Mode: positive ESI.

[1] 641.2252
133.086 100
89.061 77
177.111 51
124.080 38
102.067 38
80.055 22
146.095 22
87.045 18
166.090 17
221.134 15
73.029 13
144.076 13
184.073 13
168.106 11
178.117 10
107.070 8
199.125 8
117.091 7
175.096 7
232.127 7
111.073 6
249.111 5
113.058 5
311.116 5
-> Low-mass fragments fit 89.061 C4H9O2+, 87.045 C4H7O2+, 73.029 C3H5O2+. Formula: undetermined. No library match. Eluted at 305 s.

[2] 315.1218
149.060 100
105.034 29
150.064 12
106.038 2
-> Likely Diethylene glycol dibenzoate, O=C(OCCOCCOC(=O)c1ccccc1)c1ccccc1 (C18H18O5, [M+H]+). Estimated probability 0.84. Eluted at 367 s.
Candidates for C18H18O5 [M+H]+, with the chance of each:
84% Diethylene glycol dibenzoate, O=C(OCCOCCOC(=O)c1ccccc1)c1ccccc1
16% none of these

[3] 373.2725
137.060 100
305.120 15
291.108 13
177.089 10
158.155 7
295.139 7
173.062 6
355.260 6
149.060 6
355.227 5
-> Ion formula probably C24H37O3+. This spectrum alone may not be enough to confirm it. Estimated probability 0.55. Eluted at 294 s.

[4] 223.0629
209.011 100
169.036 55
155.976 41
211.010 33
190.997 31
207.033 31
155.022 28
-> Reads as metal adduct ion. Estimated probability 0.67. Eluted at 374 s.

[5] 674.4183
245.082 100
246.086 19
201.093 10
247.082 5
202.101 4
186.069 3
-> Tentative formulas, best first: C38H61NO7P+, score 0.15. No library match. Eluted at 350 s.

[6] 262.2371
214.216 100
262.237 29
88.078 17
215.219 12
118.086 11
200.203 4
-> Fragments: 214.216 C13H28NO+, 118.086 C5H12NO2+. C14H32NO3+; most likely C14H31NO3 as [M+H]+. No structure assigned. Estimated probability 0.82. Eluted at 282 s.
Candidates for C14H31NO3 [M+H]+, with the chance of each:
35% N,N-bis(2-hydroxyethyl)decan-1-amine oxide, CCCCCCCCCC[N+]([O-])(CCO)CCO
65% none of these

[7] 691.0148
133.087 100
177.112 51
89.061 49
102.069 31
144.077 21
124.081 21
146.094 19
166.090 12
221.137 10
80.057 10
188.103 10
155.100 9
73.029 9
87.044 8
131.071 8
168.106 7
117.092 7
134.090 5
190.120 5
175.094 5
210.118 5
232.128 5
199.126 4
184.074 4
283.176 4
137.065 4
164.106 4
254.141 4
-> Low-mass fragments fit 89.061 C4H9O2+, 87.044 C4H7O2+, 73.029 C3H5O2+. Formula: undetermined. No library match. Eluted at 300 s.

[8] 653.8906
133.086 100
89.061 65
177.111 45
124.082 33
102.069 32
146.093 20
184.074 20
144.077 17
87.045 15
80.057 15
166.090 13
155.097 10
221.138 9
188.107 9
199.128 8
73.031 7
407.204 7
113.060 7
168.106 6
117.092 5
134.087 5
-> Low-mass fragments fit 89.061 C4H9O2+, 87.045 C4H7O2+. Formula: undetermined. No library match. Eluted at 289 s.

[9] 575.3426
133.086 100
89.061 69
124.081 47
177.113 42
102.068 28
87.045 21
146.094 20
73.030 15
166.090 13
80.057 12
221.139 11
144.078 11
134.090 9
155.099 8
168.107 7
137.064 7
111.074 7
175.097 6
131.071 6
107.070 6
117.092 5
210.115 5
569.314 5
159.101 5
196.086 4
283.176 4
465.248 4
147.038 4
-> Low-mass fragments fit 89.061 C4H9O2+, 87.045 C4H7O2+, 73.030 C3H5O2+. Formula: undetermined. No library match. Eluted at 292 s.

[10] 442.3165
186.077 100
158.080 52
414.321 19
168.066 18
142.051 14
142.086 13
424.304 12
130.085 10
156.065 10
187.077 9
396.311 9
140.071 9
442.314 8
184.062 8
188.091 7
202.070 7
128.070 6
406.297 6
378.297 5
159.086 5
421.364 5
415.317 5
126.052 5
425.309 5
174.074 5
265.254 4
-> Precursor loses CO to 414.321. Ion formula probably C24H44NO6+. Estimated probability 0.78. Eluted at 422 s.

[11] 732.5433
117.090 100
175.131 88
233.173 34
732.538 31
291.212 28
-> Ion formula probably C36H78NO13+. A better scan would help confirm this. Eluted at 380 s.

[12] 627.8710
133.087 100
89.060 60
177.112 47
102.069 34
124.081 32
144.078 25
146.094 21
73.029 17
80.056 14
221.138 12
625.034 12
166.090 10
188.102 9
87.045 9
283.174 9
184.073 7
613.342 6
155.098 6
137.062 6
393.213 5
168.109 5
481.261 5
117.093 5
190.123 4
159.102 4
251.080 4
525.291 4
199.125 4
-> Low-mass fragments fit 89.060 C4H9O2+, 87.045 C4H7O2+, 73.029 C3H5O2+. Formula: undetermined. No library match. Eluted at 304 s.

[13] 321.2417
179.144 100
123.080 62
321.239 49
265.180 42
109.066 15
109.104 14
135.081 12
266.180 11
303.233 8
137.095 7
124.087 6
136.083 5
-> Precursor loses C4H8 to 265.180. Peaks explained: 265.180 C16H25O3+, 179.144 C12H19O+. C20H33O3+; most likely C20H32O3 as [M+H]+. No structure assigned. Estimated probability 0.70. Eluted at 459 s.
Candidates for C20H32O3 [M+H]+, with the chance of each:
6% 12,15-Epoxy-13,14-dimethyloctadeca-12,14,16-trienoic acid, CC=Cc1oc(CCCCCCCCCCC(=O)O)c(C)c1C
4% CCCCCc1oc(C=CCCCCCCC(=O)O)c(C)c1C (in silico)
4% CCCCCCCC=C1C(=O)C=CC1CCCCCCC(=O)O
86% none of these

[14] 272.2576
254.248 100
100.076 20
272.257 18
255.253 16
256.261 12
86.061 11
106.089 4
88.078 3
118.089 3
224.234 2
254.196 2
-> Precursor loses H2O to 254.248. Main product ions: 254.248 C16H32NO+, 100.076 C5H10NO+, 86.061 C4H8NO+. C16H34NO2+; most likely C16H33NO2 as [M+H]+. No structure assigned. Estimated probability 0.80. Eluted at 327 s.
Candidates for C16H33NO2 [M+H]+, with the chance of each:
11% CCCCCCCCCCCCN1CCOC(O)C1 (in silico)
89% none of these

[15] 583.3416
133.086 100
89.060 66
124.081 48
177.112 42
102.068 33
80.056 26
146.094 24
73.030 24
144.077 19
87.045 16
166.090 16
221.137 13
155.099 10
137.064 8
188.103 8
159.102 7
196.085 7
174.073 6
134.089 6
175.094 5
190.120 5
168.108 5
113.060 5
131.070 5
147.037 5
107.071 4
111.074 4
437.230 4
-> Low-mass fragments fit 89.060 C4H9O2+, 87.045 C4H7O2+, 73.030 C3H5O2+. Formula: undetermined. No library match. Eluted at 300 s.

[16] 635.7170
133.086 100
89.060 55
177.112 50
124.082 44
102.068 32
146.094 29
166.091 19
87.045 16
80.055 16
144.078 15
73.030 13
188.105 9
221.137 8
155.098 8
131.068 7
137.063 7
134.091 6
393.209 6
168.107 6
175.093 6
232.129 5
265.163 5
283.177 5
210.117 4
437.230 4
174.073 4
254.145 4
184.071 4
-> Low-mass fragments fit 89.060 C4H9O2+, 87.045 C4H7O2+, 73.030 C3H5O2+. Formula: undetermined. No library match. Eluted at 304 s.

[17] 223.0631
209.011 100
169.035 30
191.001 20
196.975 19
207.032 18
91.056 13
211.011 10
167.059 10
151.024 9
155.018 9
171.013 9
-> Reads as metal adduct ion. Estimated probability 0.67. Eluted at 303 s.

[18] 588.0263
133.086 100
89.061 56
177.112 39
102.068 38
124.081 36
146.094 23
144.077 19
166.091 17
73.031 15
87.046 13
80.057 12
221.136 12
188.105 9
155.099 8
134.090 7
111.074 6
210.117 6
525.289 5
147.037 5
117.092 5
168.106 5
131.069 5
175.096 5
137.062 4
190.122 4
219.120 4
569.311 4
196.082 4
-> Low-mass fragments fit 89.061 C4H9O2+, 87.046 C4H7O2+. Formula: undetermined. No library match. Eluted at 301 s.

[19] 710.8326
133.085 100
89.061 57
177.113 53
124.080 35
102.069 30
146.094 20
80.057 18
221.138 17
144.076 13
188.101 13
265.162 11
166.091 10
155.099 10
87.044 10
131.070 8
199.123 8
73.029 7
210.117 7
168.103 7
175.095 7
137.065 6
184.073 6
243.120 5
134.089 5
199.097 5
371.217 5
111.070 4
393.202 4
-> Low-mass fragments fit 89.061 C4H9O2+, 87.044 C4H7O2+, 73.029 C3H5O2+. Formula: undetermined. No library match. Eluted at 302 s.

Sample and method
Source given for the study: food metagenome
Acquired on: maXis
Preparation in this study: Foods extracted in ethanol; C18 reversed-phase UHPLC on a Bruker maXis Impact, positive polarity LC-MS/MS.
Dose: 10x dilution
Extract: ethanol
Method: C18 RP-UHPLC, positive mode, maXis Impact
Material: food
Project: FOOD Project - Plate 1
